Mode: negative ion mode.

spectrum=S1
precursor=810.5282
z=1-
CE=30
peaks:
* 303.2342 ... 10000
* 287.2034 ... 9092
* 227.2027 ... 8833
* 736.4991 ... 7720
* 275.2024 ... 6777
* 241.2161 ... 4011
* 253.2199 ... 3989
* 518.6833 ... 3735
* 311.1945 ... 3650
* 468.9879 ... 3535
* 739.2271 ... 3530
Ion formula C44H77NO10P-; adduct and structure open. A better scan would help confirm this. It comes off at 433 s.

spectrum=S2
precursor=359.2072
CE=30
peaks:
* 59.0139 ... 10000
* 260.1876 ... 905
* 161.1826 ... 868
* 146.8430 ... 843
Best ion formula, uncertain: C18H31O7-. Estimated probability 0.86. The spectrum may be mixed. It comes off at 434 s.
Fragment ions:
  m/z 59.0139 C2H3O2-

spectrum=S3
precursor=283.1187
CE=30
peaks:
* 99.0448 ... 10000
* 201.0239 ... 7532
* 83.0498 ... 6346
Ion formula C14H19O6-; adduct and structure open. A better scan would help confirm this. Estimated probability 0.93. The spectrum may be mixed. It comes off at 434 s.
Fragment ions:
  m/z 83.0498 C5H7O-
  m/z 99.0448 C5H7O2-

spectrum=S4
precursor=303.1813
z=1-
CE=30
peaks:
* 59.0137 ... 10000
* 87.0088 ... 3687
Best ion formula, uncertain: C15H27O6-. Estimated probability 0.60. The spectrum may be mixed. It comes off at 433 s.
Fragment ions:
  m/z 59.0137 C2H3O2-
  m/z 87.0088 C3H3O3-

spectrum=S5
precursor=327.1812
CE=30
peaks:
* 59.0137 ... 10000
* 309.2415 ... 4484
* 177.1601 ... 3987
Best ion formula, uncertain: C17H27O6-. Estimated probability 0.58. The spectrum may be mixed. It comes off at 433 s.
Fragment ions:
  m/z 59.0137 C2H3O2-

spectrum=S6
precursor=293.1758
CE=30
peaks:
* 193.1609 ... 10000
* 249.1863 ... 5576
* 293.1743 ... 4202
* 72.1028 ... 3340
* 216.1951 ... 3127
C17H25O4-; most likely C17H26O4 as [M-H]-. No structure assigned. It comes off at 433 s.

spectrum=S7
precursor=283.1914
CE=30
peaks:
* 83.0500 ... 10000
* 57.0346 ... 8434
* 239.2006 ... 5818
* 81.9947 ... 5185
C16H27O4-; most likely C16H28O4 as [M-H]-. No structure assigned. Estimated probability 0.73. The spectrum may be mixed. It comes off at 433 s.
Ranked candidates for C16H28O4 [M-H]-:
  Koninginin A, CCCCCCC1OC23OC1CCC2C(O)CCC3O 28%
  Koninginin C, CCCCCCC1OC23OC1CCC2CC(O)CC3O 6%
  5,6-dihydroxy-16-methyloxacyclohexadec-3-en-2-one, CC1CCCCCCCCCC(O)C(O)C=CC(=O)O1 4%
  other 62%
Fragment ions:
  m/z 57.0346 C3H5O-
  m/z 83.0500 C5H7O-
  m/z 239.2006 C15H27O2- (loss of CO2)

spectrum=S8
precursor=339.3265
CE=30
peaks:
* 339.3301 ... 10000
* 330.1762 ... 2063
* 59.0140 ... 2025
Best ion formula, uncertain: C22H43O2-. A better scan would help confirm this. The spectrum may be mixed. It comes off at 433 s.

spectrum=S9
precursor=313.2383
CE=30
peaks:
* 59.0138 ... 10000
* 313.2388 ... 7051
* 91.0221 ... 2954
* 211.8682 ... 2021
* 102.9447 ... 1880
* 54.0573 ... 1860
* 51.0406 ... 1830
Best ion formula, uncertain: C18H33O4-. The spectrum may be mixed. It comes off at 434 s.

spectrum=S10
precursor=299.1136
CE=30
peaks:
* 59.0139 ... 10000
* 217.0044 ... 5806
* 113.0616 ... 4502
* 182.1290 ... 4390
Best ion formula, uncertain: C14H19O7-. Estimated probability 0.85. The spectrum may be mixed. It comes off at 434 s.
Fragment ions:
  m/z 59.0139 C2H3O2-
  m/z 113.0616 C6H9O2-

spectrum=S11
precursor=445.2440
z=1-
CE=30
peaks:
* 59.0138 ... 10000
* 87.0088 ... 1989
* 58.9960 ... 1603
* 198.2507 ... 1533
Best ion formula, uncertain: C22H37O9-. A better scan would help confirm this. Estimated probability 0.74. The spectrum may be mixed. It comes off at 434 s.
Fragment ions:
  m/z 59.0138 C2H3O2-
  m/z 87.0088 C3H3O3-

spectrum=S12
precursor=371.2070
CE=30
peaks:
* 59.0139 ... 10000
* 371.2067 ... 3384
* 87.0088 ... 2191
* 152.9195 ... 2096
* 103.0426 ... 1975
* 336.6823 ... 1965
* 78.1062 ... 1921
Best ion formula, uncertain: C19H31O7-. Estimated probability 0.81. The spectrum may be mixed. It comes off at 433 s.
Fragment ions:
  m/z 59.0139 C2H3O2-
  m/z 87.0088 C3H3O3-
  m/z 371.2067 C19H31O7- precursor

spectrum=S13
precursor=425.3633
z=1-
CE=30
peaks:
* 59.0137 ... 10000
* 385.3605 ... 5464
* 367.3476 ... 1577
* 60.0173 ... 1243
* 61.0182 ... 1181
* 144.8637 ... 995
Best ion formula, uncertain: C26H49O4-. Estimated probability 0.64. It comes off at 434 s.
Ranked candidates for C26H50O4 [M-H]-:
  CCCCCCCCCCCCCCCCCCCCCC(CC(=O)O)OC(C)=O (in silico) 14%
  other 86%
Fragment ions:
  m/z 59.0137 C2H3O2-

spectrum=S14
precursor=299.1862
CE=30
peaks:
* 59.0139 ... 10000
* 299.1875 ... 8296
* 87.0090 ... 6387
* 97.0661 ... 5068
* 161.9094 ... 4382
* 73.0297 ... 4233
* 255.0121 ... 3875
Best ion formula, uncertain: C16H27O5-. Estimated probability 0.65. The spectrum may be mixed. It comes off at 433 s.
Fragment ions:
  m/z 59.0139 C2H3O2-
  m/z 73.0297 C3H5O2-
  m/z 87.0090 C3H3O3-
  m/z 97.0661 C6H9O-
  m/z 299.1875 C16H27O5- precursor

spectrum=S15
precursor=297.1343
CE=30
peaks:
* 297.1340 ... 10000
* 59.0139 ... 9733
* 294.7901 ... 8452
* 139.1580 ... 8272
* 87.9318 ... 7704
Best ion formula, uncertain: C15H21O6-. A better scan would help confirm this. The spectrum may be mixed. It comes off at 433 s.

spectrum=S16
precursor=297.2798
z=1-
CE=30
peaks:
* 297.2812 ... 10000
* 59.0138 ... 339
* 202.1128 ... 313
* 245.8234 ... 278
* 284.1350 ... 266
Best ion formula, uncertain: C19H37O2-. The spectrum may be mixed. It comes off at 434 s.

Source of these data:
Organism: Caenorhabditis elegans
MS platform: Thermo Orbitrap ID-X Tribrid
Sample: material: whole worms (day 1 adults); time: day 1 adult; genotype: osm-8(dr170) ptr-23(dr180) double mutant; medium: NGM plates with OP50, 51 mM NaCl; method: negative mode lipidomics, C18; chromatography: Reversed phase; Thermo Accucore Vanquish C18+ UHPLC (100 x 2.1mm, 1.5um)
Data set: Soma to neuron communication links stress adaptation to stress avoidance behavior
